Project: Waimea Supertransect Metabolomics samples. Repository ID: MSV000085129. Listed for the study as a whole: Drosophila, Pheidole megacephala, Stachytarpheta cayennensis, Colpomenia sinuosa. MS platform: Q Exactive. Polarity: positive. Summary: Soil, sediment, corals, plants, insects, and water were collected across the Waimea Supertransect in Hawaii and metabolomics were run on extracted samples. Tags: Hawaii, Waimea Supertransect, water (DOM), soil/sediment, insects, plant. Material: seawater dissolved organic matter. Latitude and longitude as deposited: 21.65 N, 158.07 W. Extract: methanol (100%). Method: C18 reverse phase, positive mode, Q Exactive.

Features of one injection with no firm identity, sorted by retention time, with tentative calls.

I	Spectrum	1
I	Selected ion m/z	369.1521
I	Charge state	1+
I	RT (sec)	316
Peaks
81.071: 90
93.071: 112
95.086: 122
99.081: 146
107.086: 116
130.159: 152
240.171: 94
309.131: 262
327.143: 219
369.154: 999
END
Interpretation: Losses from the precursor: C2H2O to 327.143, C2H4O2 to 309.131. Low-mass fragments fit 130.159 C8H20N+, 107.086 C8H11+, 99.081 C6H11O+, 95.086 C7H11+, 93.071 C7H9+, 81.071 C6H9+.

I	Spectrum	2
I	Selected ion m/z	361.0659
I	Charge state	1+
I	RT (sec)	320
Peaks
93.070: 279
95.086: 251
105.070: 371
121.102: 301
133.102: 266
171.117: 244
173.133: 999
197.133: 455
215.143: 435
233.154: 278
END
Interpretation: Low-mass fragments fit 133.102 C10H13+, 121.102 C9H13+, 105.070 C8H9+, 95.086 C7H11+, 93.070 C7H9+. Formula candidates: C16H18BrN4O+, score 0.38.

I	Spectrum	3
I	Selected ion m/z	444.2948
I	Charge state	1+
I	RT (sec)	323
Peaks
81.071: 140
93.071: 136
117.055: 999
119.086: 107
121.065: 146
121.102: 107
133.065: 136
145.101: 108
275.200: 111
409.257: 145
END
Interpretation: Best ion formula, uncertain: C23H42NO7+.
Fragment ions: 81.071 C6H9+; 93.071 C7H9+; 117.055 C5H9O3+; 119.086 C9H11+; 121.065 C8H9O+; 121.102 C9H13+; 133.065 C9H9O+; 145.101 C11H13+

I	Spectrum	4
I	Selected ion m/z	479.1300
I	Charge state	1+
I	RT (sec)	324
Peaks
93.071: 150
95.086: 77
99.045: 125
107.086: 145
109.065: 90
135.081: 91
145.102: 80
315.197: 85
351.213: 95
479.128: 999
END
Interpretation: Low-mass fragments fit 145.102 C11H13+, 135.081 C9H11O+, 109.065 C7H9O+, 107.086 C8H11+, 99.045 C5H7O2+, 95.086 C7H11+, 93.071 C7H9+.

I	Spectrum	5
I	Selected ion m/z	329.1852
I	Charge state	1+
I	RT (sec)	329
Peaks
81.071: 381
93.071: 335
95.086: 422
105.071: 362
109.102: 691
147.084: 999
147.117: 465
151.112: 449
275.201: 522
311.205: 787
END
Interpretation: Low-mass fragments fit 109.102 C8H13+, 105.071 C8H9+, 95.086 C7H11+, 93.071 C7H9+, 81.071 C6H9+.

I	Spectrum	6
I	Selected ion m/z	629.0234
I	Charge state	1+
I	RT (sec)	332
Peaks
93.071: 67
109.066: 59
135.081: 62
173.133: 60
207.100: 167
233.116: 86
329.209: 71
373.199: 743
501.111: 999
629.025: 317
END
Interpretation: Low-mass fragments fit 173.133 C13H17+, 109.066 C7H9O+, 93.071 C7H9+.

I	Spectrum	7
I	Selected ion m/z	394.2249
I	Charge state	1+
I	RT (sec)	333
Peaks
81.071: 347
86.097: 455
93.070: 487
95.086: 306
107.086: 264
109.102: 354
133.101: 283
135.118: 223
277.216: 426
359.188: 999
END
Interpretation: Losses from the precursor: H2O + NH3 to 359.188. Low-mass fragments fit 135.118 C10H15+, 133.101 C10H13+, 109.102 C8H13+, 107.086 C8H11+, 95.086 C7H11+, 93.070 C7H9+, 86.097 C5H12N+, 81.071 C6H9+.

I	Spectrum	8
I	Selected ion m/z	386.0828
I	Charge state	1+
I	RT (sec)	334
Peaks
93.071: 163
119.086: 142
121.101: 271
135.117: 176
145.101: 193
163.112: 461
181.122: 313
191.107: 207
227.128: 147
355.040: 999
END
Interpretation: Low-mass fragments fit 145.101 C11H13+, 135.117 C10H15+, 121.101 C9H13+, 119.086 C9H11+, 93.071 C7H9+.

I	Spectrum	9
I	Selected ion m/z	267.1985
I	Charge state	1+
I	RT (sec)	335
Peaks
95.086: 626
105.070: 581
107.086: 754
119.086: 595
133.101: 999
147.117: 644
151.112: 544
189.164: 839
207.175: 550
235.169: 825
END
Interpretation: No confident match or formula.

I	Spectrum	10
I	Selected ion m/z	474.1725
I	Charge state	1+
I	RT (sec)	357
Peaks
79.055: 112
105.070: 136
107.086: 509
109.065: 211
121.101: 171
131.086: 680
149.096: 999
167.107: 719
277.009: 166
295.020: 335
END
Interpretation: Low-mass fragments fit 131.086 C10H11+, 121.101 C9H13+, 109.065 C7H9O+, 107.086 C8H11+, 105.070 C8H9+, 79.055 C6H7+. Formula candidates: C20H32N3O6S2+, score 0.19.

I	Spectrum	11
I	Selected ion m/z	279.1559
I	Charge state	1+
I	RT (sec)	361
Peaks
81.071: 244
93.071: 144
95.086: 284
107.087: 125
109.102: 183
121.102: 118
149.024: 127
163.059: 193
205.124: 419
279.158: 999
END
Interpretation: Best ion formula, uncertain: C14H24NaO4+. Another ion of the same compound would help confirm this.
Fragment ions: 81.071 C6H9+ loss of C8H15NaO4; 93.071 C7H9+ loss of C7H15NaO4; 95.086 C7H11+ loss of C7H13NaO4; 107.087 C8H11+ loss of C6H13NaO4; 109.102 C8H13+ loss of C6H11NaO4; 121.102 C9H13+ loss of C5H11NaO4; 205.124 C13H17O2+ loss of CH7NaO2; 279.158 C14H24NaO4+ (precursor)

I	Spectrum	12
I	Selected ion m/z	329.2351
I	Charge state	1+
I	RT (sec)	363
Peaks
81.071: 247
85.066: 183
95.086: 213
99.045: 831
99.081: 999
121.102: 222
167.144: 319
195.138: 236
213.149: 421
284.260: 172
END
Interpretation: Low-mass fragments fit 121.102 C9H13+, 99.081 C6H11O+, 99.045 C5H7O2+, 95.086 C7H11+, 85.066 C5H9O+, 81.071 C6H9+.

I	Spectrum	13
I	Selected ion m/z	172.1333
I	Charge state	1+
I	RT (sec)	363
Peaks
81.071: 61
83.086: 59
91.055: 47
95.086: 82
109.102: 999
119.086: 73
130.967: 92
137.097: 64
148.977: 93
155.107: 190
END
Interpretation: Ion C9H18NO2+, likely [M+NH4]+ of C9H14O2; structure open.
Fragment ions: 81.071 C6H9+ loss of C3H9NO2; 83.086 C6H11+ loss of C3H7NO2; 91.055 C7H7+ loss of C2H11NO2; 95.086 C7H11+ loss of C2H7NO2; 109.102 C8H13+ loss of CH5NO2; 119.086 C9H11+ loss of 2 H2O + NH3; 137.097 C9H13O+ loss of H2O + NH3; 155.107 C9H15O2+ loss of NH3

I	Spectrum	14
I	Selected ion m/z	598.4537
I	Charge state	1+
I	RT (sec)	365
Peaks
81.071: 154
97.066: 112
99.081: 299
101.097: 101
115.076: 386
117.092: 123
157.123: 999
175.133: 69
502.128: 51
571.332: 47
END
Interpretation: Ion C30H64NO10+, likely [M+NH4]+ of C30H60O10; structure open. Likely class: Organooxygen compounds.
Candidates for C30H60O10 [M+NH4]+, with the chance of each: C=CCOCC(C)OCC(C)OCC(C)OCC(C)OCC(C)OCC(C)OCC(C)OCC(C)OCC(C)O (in silico) (16%); C=CCOC(C)COC(C)COC(C)COC(C)COC(C)COC(C)COC(C)COC(C)COC(C)CO (in silico) (4%); 1,5,9,13,17,21,25,29,33,37-decaoxacyclotetracontane, C1COCCCOCCCOCCCOCCCOCCCOCCCOCCCOCCCOCCCOC1 (3%); none of these (77%)
Fragment ions: 81.071 C6H9+; 97.066 C6H9O+; 99.081 C6H11O+; 101.097 C6H13O+; 115.076 C6H11O2+; 117.092 C6H13O2+; 157.123 C9H17O2+; 175.133 C9H19O3+

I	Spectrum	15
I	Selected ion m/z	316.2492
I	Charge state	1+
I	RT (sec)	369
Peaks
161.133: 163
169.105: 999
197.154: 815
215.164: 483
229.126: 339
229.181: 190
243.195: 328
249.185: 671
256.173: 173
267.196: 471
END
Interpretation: Best ion formula, uncertain: C17H34NO4+.
Fragment ions: 161.133 C12H17+ loss of C5H17NO4; 197.154 C12H21O2+ loss of C5H13NO2; 215.164 C12H23O3+ loss of C5H11NO; 229.181 C13H25O3+ loss of C4H9NO; 249.185 C16H25O2+ loss of CH9NO2; 267.196 C16H27O3+ loss of CH7NO

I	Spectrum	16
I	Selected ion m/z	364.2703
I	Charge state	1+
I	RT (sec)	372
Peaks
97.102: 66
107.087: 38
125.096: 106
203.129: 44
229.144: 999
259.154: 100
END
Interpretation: Ion C18H38NO6+, likely [M+NH4]+ of C18H34O6; structure open. Much of the strong signal is not assigned to this ion.

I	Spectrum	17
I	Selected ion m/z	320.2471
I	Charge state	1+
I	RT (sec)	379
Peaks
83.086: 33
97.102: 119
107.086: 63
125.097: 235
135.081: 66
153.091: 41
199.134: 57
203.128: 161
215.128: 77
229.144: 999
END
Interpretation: Low-mass fragments fit 107.086 C8H11+, 97.102 C7H13+.

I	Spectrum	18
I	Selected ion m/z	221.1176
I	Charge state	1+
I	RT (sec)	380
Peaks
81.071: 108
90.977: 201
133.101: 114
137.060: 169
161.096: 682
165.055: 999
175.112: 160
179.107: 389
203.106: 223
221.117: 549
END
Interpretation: Losses from the precursor: C2H2O to 179.107, CH2O2 to 175.112, C4H8 to 165.055, C2H4O2 to 161.096. Low-mass fragments fit 133.101 C10H13+, 81.071 C6H9+.

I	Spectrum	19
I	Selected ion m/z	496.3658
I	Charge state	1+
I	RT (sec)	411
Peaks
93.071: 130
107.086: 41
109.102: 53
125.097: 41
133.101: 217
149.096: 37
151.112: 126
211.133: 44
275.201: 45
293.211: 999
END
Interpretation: Low-mass fragments fit 133.101 C10H13+, 109.102 C8H13+, 93.071 C7H9+. Formula candidates: C28H50NO6+, score 0.41.

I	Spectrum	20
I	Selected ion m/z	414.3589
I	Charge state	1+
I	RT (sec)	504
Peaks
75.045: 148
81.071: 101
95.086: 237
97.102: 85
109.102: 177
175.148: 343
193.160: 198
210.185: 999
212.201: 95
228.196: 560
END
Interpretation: Best ion formula, uncertain: C24H48NO4+.
Fragment ions: 75.045 C3H7O2+; 81.071 C6H9+; 95.086 C7H11+; 97.102 C7H13+; 109.102 C8H13+; 175.148 C13H19+; 193.160 C13H21O+; 210.185 C13H24NO+; 212.201 C13H26NO+; 228.196 C13H26NO2+ loss of C11H22O2

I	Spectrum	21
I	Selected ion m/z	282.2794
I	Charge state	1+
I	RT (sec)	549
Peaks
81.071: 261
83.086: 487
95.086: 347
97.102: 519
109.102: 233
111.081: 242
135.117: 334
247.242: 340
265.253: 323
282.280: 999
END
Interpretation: Tentatively the lipid FA 18:1 amide (C18H35NO, [M+H]+).
Fragment ions: 81.071 C6H9+; 83.086 C6H11+ loss of C12H25NO; 95.086 C7H11+ loss of C11H25NO; 97.102 C7H13+ loss of C11H23NO; 109.102 C8H13+ loss of C10H23NO; 111.081 C7H11O+ loss of C11H25N; 135.117 C10H15+ loss of C8H21NO; 265.253 C18H33O+ loss of NH3; 282.280 C18H36NO+ (precursor)

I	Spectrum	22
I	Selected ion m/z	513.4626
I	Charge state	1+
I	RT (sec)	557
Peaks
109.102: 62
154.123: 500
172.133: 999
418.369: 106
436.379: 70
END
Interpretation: Ion C30H61N2O4+, likely [M+NH4]+ of C30H57NO4; structure open.
Fragment ions: 109.102 C8H13+; 154.123 C9H16NO+; 172.133 C9H18NO2+; 418.369 C27H48NO2+ loss of C3H13NO2; 436.379 C27H50NO3+ loss of C3H11NO
